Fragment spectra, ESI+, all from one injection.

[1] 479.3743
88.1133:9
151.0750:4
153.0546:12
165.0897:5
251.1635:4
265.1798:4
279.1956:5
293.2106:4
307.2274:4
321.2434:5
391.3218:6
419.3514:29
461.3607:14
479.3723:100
C29H51O5+; most likely C29H50O5 as [M+H]+. No structure assigned. (p = 0.83). Observed at 245 s.
Peak assignments: m/z 479.3723 precursor; m/z 461.3607 C29H49O4+ (loss of H2O); m/z 419.3514 C27H47O3+ (loss of C2H4O2); m/z 391.3218 C25H43O3+ (loss of C4H8O2); m/z 321.2434 C20H33O3+; m/z 307.2274 C19H31O3+; m/z 293.2106 C18H29O3+; m/z 279.1956 C17H27O3+; m/z 265.1798 C16H25O3+; m/z 251.1635 C15H23O3+; m/z 153.0546 C8H9O3+; m/z 151.0750 C9H11O2+

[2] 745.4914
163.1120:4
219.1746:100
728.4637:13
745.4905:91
Tentatively CC(C)(C)c1cc(Cn2c(=O)n(Cc3cc(C(C)(C)C)c(O)c(C(C)(C)C)c3)c(=O)n(Cc3cc(C(C)(C)C)c(O)c(C(C)(C)C)c3)c2=O)ccc1O (C44H61N3O6, [M+NH4]+). Likely class: Benzene and substituted derivatives. (p = 0.67). Observed at 250 s.
Peak assignments: m/z 745.4905 precursor; m/z 728.4637 C44H62N3O6+ (loss of NH3); m/z 219.1746 C15H23O+; m/z 163.1120 C11H15O+
Chance of each structure for C44H61N3O6 [M+NH4]+: 67% CC(C)(C)c1cc(Cn2c(=O)n(Cc3cc(C(C)(C)C)c(O)c(C(C)(C)C)c3)c(=O)n(Cc3cc(C(C)(C)C)c(O)c(C(C)(C)C)c3)c2=O)ccc1O; 33% other

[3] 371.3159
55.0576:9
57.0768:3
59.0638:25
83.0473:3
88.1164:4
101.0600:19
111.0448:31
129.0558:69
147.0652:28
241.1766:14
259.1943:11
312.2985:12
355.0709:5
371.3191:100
Tentatively Di(2-ethylhexyl) adipate, CCCCC(CC)COC(=O)CCCCC(=O)OCC(CC)CCCC (C22H42O4, [M+H]+). Likely class: Fatty Acyls. This scan alone may not settle the call. (p = 0.66). Observed at 250 s.
Peak assignments: m/z 371.3191 precursor; m/z 147.0652 C6H11O4+; m/z 129.0558 C6H9O3+; m/z 111.0448 C6H7O2+; m/z 101.0600 C5H9O2+
Chance of each structure for C22H42O4 [M+H]+: 66% Di(2-ethylhexyl) adipate, CCCCC(CC)COC(=O)CCCCC(=O)OCC(CC)CCCC; 4% Dioctyl adipate, CCCCCCCCOC(=O)CCCCC(=O)OCCCCCCCC; 30% other

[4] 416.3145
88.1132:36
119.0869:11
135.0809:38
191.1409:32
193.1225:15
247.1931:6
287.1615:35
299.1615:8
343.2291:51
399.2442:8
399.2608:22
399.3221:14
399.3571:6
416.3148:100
Ion formula probably C26H42NO3+. The call may need more than this one scan. (p = 0.64). Observed at 258 s.
Peak assignments: m/z 416.3148 precursor; m/z 343.2291 C22H31O3+ (loss of C4H11N); m/z 247.1931 C16H25NO+•; m/z 193.1225 C12H17O2+; m/z 135.0809 C9H11O+; m/z 119.0869 C9H11+; m/z 88.1132 C5H14N+

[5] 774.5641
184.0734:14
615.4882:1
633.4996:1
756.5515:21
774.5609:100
Probably PC 34:2;O, C42H80NO9P, as [M+H]+. (p = 0.74). Observed at 260 s.
Peak assignments: m/z 774.5609 precursor; m/z 756.5515 C42H79NO8P+ (loss of H2O); m/z 633.4996 C39H70O4P+; m/z 184.0734 C5H15NO4P+

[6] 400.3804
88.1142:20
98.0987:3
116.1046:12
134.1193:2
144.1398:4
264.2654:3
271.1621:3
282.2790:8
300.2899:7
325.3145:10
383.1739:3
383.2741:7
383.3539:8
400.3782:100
C24H50NO3+; most likely C24H49NO3 as [M+H]+. No structure assigned. Observed at 261 s.

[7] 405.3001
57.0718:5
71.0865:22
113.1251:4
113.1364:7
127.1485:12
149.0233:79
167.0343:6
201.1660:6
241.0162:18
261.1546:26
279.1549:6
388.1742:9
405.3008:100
C25H41O4+; most likely C25H40O4 as [M+H]+. No structure assigned. This scan alone may not settle the call. (p = 0.81). Observed at 261 s.
Peak assignments: m/z 405.3008 precursor; m/z 167.0343 C8H7O4+; m/z 149.0233 C8H5O3+; m/z 127.1485 C9H19+; m/z 71.0865 C5H11+

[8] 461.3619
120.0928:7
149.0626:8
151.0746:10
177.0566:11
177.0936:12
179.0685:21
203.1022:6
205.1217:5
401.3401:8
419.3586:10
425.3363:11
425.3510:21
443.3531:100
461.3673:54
Losses from the precursor: H2O to 443.3531. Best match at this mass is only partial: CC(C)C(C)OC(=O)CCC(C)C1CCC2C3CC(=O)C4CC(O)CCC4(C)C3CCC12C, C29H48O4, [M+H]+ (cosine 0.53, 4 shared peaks). Observed at 263 s.

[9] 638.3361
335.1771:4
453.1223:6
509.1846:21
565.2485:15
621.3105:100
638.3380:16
Ion formula probably C33H54NO7P2+. (p = 0.59). Observed at 274 s.
Peak assignments: m/z 638.3380 precursor; m/z 621.3105 C33H51O7P2+ (loss of NH3); m/z 565.2485 C29H43O7P2+ (loss of C4H11N); m/z 509.1846 C25H35O7P2+; m/z 453.1223 C21H27O7P2+
Chance of each structure for C33H50O7P2 [M+NH4]+: 39% CC(C)(C)c1ccc(OP2OCC3(CO2)COP(=O)(Oc2ccc(C(C)(C)C)cc2C(C)(C)C)OC3)c(C(C)(C)C)c1; 61% other

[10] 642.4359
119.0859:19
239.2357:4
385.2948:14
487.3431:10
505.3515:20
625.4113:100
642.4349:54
Losses from the precursor: NH3 to 625.4113. Candidate ion formulas, none certain: C38H60NO7+ (score 0.85, explains 87%). The first would be C38H56O7 as [M+NH4]+. Assuming C38H60NO7+: assigned ions: 625.4113 C38H57O7+, 505.3515 C30H49O6+, 487.3431 C30H47O5+, 385.2948 C22H41O5+, 119.0859 C9H11+. Observed at 274 s.

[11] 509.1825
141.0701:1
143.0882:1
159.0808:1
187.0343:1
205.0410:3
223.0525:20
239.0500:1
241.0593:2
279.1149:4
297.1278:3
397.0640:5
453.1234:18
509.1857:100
Likely metal adduct ion. (p = 0.66). Observed at 281 s.

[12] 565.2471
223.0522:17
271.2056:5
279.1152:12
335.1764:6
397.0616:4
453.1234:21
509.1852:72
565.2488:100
Ion formula probably C29H43O7P2+. (p = 0.58). Observed at 281 s.
Peak assignments: m/z 565.2488 precursor; m/z 509.1852 C25H35O7P2+ (loss of C4H8); m/z 453.1234 C21H27O7P2+; m/z 397.0616 C17H19O7P2+; m/z 279.1152 C15H20O3P+; m/z 271.2056 C19H27O+; m/z 223.0522 C11H12O3P+

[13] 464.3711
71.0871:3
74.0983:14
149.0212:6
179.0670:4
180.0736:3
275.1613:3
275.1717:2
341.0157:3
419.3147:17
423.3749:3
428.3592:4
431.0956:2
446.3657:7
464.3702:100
Losses from the precursor: C2H7N to 419.3147. Observed at 294 s.

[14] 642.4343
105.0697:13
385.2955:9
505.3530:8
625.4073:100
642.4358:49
Ion formula probably C38H60NO7+. (p = 0.51). Observed at 297 s.
Peak assignments: m/z 642.4358 precursor; m/z 625.4073 C38H57O7+ (loss of NH3); m/z 505.3530 C30H49O6+; m/z 385.2955 C22H41O5+; m/z 105.0697 C8H9+
Chance of each structure for C38H56O7 [M+NH4]+: 10% CCCCCCCCCCCCCCCC(=O)OCC(O)C1OC(c2ccc(C)cc2)OC2COC(c3ccc(C)cc3)OC21 (in silico); 90% other

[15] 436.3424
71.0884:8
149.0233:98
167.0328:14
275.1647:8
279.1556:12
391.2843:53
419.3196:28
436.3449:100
C26H46NO4+; most likely C26H42O4 as [M+NH4]+. No structure assigned. Likely class: Benzene and substituted derivatives. This scan alone may not settle the call. (p = 0.87). Observed at 298 s.
Peak assignments: m/z 436.3449 precursor; m/z 391.2843 C24H39O4+ (loss of C2H7N); m/z 149.0233 C8H5O3+

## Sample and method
Method: positive mode
Run type: pooled QC
Title: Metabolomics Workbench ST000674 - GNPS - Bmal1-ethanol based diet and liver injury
